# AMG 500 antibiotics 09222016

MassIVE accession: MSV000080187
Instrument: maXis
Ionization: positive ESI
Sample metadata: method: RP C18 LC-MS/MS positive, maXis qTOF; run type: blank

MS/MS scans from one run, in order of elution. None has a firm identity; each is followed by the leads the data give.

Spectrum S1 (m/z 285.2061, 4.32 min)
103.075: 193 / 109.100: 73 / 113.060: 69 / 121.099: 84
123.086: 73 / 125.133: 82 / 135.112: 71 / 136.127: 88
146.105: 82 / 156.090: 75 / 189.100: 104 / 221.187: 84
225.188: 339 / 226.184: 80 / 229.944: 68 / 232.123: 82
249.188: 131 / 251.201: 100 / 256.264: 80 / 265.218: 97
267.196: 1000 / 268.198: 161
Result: C16H29O4+; most likely C16H28O4 as [M+H]+. No structure assigned. (p = 0.81).
Peak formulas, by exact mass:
  103.075: C5H11O2+
  113.060: C6H9O2+
  125.133: C9H17+
  267.196: C16H27O3+

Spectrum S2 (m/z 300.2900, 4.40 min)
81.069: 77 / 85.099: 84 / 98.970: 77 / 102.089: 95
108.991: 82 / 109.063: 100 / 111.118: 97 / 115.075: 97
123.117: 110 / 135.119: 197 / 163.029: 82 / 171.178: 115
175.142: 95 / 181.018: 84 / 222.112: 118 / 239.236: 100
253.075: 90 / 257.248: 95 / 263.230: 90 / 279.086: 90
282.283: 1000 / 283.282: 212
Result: The ion is C18H38NO2+.

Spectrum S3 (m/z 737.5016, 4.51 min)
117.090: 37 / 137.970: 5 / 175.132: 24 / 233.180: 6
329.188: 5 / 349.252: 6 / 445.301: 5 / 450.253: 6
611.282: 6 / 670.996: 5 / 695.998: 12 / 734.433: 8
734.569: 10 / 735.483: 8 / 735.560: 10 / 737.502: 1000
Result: Likely PPG (12), CC(O)COC(C)COC(C)COC(C)COC(C)COC(C)COC(C)COC(C)COC(C)COC(C)COC(C)COC(C)CO (C36H74O13, [M+Na]+).

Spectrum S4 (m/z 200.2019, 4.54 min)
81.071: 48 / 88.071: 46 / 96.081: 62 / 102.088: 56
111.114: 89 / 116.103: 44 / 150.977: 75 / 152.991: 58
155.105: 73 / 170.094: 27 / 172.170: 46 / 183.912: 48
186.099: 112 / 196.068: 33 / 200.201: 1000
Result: The ion is C12H26NO+. This scan alone may not settle the call.

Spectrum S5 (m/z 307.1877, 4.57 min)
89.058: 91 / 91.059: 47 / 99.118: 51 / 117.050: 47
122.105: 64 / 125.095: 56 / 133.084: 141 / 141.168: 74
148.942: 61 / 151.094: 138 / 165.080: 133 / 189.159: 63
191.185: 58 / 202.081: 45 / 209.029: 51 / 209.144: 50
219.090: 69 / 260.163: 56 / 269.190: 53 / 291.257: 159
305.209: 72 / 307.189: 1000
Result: The ion is C16H28NaO4+. Another ion of the same compound would help confirm this.

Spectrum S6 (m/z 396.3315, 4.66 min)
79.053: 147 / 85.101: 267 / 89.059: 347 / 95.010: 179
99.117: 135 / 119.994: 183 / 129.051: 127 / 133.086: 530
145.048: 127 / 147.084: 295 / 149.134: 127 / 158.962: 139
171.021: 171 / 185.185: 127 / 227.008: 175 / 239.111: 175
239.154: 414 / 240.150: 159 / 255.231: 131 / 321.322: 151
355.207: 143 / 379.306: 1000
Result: Best ion formula, uncertain: C20H46NO6+. This spectrum alone may not be enough to confirm it.

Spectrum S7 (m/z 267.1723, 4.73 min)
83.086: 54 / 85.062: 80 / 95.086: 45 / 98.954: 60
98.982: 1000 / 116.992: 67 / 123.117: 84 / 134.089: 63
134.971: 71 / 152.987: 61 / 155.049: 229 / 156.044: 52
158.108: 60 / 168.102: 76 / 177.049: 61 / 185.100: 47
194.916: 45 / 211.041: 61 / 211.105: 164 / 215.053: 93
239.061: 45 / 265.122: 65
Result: Tentatively Tributyl phosphate, CCCCOP(=O)(OCCCC)OCCCC (C12H27O4P, [M+H]+). Some main peaks are unassigned, so the spectrum may be mixed.

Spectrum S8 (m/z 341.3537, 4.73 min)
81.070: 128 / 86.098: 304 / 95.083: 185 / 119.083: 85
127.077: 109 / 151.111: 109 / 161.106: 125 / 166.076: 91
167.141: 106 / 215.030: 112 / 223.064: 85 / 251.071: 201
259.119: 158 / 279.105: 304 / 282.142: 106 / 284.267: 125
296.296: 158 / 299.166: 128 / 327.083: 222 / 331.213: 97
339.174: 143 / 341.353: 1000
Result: Mass differences fit C2H7N to 296.296. Fragments with one fitting formula: 81.070 C6H9+. No confident formula. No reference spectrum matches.

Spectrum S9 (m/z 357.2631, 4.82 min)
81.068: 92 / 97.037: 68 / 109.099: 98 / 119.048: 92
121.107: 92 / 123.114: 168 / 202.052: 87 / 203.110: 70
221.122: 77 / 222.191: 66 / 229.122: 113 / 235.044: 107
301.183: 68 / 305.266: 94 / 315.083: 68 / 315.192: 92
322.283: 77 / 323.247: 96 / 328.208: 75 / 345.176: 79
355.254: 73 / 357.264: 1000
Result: No confident formula. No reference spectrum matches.

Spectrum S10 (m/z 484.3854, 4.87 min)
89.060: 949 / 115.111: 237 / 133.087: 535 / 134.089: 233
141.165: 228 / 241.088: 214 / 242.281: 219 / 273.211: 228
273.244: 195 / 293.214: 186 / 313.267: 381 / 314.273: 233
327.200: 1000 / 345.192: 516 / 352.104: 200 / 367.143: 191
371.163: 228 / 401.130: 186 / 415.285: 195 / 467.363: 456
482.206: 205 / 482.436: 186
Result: Best ion formula, uncertain: C24H54NO8+. Some main peaks are unassigned, so the spectrum may be mixed.

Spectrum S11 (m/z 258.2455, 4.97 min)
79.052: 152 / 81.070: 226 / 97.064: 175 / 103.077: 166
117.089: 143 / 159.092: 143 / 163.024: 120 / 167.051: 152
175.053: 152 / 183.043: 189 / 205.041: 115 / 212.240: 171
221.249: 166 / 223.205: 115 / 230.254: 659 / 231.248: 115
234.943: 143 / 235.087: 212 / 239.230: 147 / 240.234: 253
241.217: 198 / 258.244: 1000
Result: Mass differences fit CH2O2 to 212.240. No confident formula. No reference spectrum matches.

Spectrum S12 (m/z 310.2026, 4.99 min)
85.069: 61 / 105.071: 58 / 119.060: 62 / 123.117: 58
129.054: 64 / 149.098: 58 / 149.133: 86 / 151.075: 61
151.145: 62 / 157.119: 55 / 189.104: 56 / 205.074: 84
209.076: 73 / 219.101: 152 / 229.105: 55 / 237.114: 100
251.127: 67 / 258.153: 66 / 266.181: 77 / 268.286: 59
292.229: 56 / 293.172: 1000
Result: Best ion formula, uncertain: C17H28NO4+.

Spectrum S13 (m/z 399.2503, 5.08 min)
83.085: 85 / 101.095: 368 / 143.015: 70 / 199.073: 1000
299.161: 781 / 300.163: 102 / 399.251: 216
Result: [M+H]+ of C18H39O7P; probably Tri(butoxyethyl)phosphate, CCCCOCCOP(=O)(OCCOCCCC)OCCOCCCC or a near isomer. Likely class: Organic phosphoric acids and derivatives. (p = 0.87).
Ranked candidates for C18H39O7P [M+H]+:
  Tri(butoxyethyl)phosphate, CCCCOCCOP(=O)(OCCOCCCC)OCCOCCCC: 44%
  other: 56%
Peak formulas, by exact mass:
  83.085: C6H11+
  199.073: C6H16O5P+
  299.161: C12H28O6P+
  399.251: precursor

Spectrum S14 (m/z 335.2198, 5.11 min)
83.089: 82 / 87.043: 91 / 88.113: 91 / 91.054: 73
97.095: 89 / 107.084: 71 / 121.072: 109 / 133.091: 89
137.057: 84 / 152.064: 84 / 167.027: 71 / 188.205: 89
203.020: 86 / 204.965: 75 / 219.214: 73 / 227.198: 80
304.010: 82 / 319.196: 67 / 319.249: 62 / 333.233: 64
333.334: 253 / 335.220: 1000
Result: Best ion formula, uncertain: C18H32NaO4+. Another ion of the same compound would help confirm this.

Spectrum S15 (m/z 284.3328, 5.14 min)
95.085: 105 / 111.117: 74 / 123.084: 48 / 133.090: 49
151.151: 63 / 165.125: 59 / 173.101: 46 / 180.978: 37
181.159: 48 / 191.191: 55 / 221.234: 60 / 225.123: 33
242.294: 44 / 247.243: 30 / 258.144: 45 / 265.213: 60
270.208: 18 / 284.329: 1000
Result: No confident formula. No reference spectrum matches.

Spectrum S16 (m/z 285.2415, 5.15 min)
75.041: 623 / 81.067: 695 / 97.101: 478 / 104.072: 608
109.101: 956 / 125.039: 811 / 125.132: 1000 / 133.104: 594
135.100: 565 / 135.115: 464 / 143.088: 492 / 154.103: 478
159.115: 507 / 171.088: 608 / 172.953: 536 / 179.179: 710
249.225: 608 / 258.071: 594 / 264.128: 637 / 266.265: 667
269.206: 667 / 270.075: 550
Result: Best ion formula, uncertain: C17H33O3+.

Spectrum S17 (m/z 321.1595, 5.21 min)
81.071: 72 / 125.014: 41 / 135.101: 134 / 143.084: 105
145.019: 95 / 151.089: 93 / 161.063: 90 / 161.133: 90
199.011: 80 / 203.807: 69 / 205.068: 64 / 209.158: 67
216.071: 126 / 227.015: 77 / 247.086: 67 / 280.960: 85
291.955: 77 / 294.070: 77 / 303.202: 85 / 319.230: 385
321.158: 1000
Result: Fragments with one fitting formula: 161.133 C12H17+. No confident formula. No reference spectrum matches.

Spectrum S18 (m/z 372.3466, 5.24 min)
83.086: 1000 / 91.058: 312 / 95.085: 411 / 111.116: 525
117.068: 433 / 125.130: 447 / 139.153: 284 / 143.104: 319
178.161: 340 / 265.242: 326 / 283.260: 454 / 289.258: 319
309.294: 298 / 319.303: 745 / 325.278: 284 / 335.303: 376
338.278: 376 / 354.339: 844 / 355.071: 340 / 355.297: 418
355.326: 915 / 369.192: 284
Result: The ion is C22H46NO3+.

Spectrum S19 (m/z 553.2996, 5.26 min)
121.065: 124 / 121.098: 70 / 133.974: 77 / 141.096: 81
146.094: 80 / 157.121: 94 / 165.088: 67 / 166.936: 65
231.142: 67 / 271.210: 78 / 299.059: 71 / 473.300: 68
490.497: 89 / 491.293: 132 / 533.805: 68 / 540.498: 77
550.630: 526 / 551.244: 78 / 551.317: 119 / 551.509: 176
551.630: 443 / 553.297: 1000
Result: Best ion formula, uncertain: C27H46NaO10+. Another ion of the same compound would help confirm this.

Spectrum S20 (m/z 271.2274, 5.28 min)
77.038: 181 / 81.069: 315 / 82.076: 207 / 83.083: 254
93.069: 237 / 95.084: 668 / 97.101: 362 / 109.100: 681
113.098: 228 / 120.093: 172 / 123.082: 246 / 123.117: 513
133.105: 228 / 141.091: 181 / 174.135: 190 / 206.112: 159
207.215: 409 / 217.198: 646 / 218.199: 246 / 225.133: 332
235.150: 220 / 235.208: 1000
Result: Fragments with one fitting formula: 123.117 C9H15+, 97.101 C7H13+, 81.069 C6H9+. No confident formula. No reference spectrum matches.

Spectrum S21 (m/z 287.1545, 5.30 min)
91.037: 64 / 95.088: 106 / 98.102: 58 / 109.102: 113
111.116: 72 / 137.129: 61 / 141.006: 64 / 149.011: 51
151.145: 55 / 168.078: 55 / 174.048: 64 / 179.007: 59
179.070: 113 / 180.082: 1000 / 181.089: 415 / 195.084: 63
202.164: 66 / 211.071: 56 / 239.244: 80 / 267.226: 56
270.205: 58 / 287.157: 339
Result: C20H19N2+; most likely C20H18N2 as [M+H]+. No structure assigned. (p = 0.80).
Peak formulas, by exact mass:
  109.102: C8H13+
  180.082: C13H10N+
  181.089: C13H11N+•
  287.157: precursor

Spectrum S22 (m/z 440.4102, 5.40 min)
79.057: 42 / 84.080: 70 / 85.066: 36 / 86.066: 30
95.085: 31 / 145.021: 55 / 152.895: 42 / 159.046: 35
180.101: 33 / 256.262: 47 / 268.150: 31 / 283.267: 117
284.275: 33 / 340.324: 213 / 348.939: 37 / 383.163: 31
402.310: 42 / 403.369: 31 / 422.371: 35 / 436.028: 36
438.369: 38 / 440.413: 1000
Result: Best ion formula, uncertain: C27H54NO3+.
